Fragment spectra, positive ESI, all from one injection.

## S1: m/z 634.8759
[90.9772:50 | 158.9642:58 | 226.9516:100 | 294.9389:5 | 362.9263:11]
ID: Likely inorganic or metal-containing ion. Confidence 0.80. RT = 11.9 min

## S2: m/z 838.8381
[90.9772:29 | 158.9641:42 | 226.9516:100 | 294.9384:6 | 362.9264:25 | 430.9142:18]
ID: Reads as salt cluster ion (C12H8O20F6Na11+). A better scan would help confirm this. Confidence 0.88. RT = 12.0 min

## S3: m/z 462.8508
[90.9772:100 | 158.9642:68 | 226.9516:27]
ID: Reads as salt cluster ion (C4H8O10Cl2Na6K+). Confidence 0.87. RT = 12.0 min

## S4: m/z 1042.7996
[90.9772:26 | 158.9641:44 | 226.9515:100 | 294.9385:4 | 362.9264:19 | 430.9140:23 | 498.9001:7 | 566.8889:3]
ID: Reads as salt cluster ion (C15H11O26F6Na14+). Confidence 0.90. RT = 11.9 min

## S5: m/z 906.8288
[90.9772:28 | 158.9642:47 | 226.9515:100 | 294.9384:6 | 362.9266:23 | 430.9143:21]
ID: Reads as salt cluster ion (C13H13O26Na14+). A better scan would help confirm this. Confidence 0.77. RT = 12.0 min

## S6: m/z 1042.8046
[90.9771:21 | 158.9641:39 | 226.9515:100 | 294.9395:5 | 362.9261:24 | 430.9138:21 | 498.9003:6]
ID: Reads as salt cluster ion (C15H11O26F6Na14+). Confidence 0.90. RT = 11.9 min

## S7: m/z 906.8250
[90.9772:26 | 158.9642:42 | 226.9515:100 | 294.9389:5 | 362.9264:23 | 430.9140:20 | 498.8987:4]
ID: Reads as salt cluster ion (C13H13O26Na14+). A better scan would help confirm this. Confidence 0.88. RT = 11.9 min

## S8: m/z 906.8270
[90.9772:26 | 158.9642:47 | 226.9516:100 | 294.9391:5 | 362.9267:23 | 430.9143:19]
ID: Reads as salt cluster ion (C13H13O26Na14+). A better scan would help confirm this. Confidence 0.88. RT = 12.1 min

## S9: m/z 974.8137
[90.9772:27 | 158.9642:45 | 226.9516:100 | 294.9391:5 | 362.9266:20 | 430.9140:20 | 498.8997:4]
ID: Reads as salt cluster ion (C14H10O24F6Na13+). Confidence 0.88. RT = 12.0 min

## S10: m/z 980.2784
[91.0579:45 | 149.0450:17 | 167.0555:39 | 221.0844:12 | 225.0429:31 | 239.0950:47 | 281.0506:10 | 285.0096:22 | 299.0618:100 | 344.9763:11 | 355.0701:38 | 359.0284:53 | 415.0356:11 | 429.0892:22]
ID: Likely siloxane background ion. Confidence 0.95. RT = 12.0 min

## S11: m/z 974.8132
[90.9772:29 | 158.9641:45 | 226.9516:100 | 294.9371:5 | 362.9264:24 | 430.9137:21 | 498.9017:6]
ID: Reads as salt cluster ion (C14H10O24F6Na13+). Confidence 0.88. RT = 11.9 min

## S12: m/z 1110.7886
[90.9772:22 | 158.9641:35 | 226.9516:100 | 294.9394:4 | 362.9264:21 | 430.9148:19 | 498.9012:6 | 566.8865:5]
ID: Reads as salt cluster ion (C16H12O28F6Na15+). Confidence 0.89. RT = 12.1 min

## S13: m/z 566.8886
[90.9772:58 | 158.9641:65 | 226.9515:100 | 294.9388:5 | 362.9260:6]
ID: Likely inorganic or metal-containing ion. Confidence 0.80. RT = 12.0 min

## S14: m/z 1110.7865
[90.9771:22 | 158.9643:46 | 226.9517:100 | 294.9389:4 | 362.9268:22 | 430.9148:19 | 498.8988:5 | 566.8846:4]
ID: Reads as salt cluster ion (C16H12O28F6Na15+). Confidence 0.89. RT = 12.0 min

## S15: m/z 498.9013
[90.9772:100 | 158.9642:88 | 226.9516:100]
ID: Reads as salt cluster ion (C7H3O10F6Na6+). Confidence 0.96. RT = 11.9 min

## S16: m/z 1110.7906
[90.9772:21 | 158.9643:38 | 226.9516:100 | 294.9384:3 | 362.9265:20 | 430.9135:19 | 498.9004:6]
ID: Reads as salt cluster ion (C16H12O28F6Na15+). Confidence 0.89. RT = 12.1 min

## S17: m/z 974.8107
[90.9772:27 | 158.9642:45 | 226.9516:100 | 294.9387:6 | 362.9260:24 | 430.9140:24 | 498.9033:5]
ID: Reads as salt cluster ion (C14H10O24F6Na13+). Confidence 0.88. RT = 12.0 min

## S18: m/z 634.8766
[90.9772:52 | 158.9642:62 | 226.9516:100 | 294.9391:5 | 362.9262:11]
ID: Likely inorganic or metal-containing ion. Confidence 0.80. RT = 12.0 min

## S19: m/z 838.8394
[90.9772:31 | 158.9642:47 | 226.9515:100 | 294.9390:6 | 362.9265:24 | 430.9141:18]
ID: Reads as salt cluster ion (C12H8O20F6Na11+). A better scan would help confirm this. Confidence 0.88. RT = 11.9 min

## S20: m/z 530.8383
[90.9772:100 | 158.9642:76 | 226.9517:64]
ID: Reads as salt cluster ion (C5H9O12Cl2Na7K+). Confidence 0.85. RT = 12.1 min

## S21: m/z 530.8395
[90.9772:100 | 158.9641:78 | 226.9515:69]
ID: Reads as salt cluster ion (C5H9O12Cl2Na7K+). Confidence 0.85. RT = 11.9 min

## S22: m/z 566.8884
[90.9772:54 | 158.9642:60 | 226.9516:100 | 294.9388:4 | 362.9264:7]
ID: Likely inorganic or metal-containing ion. Confidence 0.80. RT = 11.9 min

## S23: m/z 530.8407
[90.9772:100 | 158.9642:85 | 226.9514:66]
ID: Reads as salt cluster ion (C5H9O12Cl2Na7K+). Confidence 0.85. RT = 12.0 min

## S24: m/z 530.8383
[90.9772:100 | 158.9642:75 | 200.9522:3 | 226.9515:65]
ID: Reads as salt cluster ion (C5H9O12Cl2Na7K+). Confidence 0.85. RT = 12.0 min

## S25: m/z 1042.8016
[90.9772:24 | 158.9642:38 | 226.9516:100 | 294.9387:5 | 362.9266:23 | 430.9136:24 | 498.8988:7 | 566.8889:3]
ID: Reads as salt cluster ion (C15H11O26F6Na14+). Confidence 0.90. RT = 12.0 min

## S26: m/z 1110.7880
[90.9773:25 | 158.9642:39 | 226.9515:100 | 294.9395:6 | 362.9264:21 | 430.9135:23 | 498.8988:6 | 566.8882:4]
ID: Reads as salt cluster ion (C16H12O28F6Na15+). Confidence 0.89. RT = 11.9 min

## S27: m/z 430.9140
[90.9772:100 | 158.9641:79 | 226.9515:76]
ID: Reads as salt cluster ion (C6H6O12Na7+). Confidence 0.84. RT = 12.0 min

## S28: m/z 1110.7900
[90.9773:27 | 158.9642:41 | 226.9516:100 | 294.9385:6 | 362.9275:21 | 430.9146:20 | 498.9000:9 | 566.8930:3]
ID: Reads as salt cluster ion (C16H12O28F6Na15+). Confidence 0.89. RT = 12.0 min

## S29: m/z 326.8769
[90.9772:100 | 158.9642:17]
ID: Likely inorganic or metal-containing ion. Confidence 0.65. RT = 12.0 min

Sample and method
Species: Mus musculus
Acquired on: Q Exactive
Sample: extract: methanol-water (4:1); method: C18 reverse phase, positive ESI, Q Exactive; material: feces; health: healthy
Study: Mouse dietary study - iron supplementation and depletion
